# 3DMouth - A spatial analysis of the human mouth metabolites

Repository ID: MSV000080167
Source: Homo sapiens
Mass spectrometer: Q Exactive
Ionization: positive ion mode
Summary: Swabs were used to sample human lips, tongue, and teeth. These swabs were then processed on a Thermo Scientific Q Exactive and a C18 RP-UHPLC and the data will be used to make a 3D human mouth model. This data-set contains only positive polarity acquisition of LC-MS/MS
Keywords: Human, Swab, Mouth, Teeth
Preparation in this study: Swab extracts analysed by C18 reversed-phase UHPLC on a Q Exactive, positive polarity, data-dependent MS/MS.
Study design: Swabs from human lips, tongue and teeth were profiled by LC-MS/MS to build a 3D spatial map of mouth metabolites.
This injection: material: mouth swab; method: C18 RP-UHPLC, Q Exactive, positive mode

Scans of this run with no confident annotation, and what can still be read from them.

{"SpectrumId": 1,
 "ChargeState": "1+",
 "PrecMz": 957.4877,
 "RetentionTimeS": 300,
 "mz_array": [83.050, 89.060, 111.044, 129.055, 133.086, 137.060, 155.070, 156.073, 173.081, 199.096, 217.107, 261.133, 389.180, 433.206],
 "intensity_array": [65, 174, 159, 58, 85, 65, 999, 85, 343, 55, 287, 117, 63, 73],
 "assignment": ["C5H7O+", "C4H9O2+", "C6H7O2+", "C6H9O3+", "", "C8H9O2+", "", "", "C8H13O4+", "C10H15O4+", "C10H17O5+", "C12H21O6+", "C18H29O9+", ""]}
Annotation: Ion formula probably C44H77O22+. Another ion of the same compound would help confirm this.

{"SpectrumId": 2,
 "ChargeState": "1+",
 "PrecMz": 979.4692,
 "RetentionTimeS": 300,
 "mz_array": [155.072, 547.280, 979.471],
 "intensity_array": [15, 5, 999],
 "assignment": ["", "C26H43O12+", "C44H76NaO22+ (precursor)"]}
Annotation: Ion formula probably C44H76NaO22+. Another ion of the same compound would help confirm this.

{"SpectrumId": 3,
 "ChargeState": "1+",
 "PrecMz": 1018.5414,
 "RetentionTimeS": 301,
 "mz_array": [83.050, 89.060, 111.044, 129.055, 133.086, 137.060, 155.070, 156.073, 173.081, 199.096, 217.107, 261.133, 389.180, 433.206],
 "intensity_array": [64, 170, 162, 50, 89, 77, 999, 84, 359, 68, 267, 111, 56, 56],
 "assignment": ["C5H7O+", "C4H9O2+", "C6H7O2+", "C6H9O3+", "", "C8H9O2+", "", "", "C8H13O4+", "C10H15O4+", "C10H17O5+", "C12H21O6+", "C18H29O9+", ""]}
Annotation: Ion formula probably C46H84NO23+.
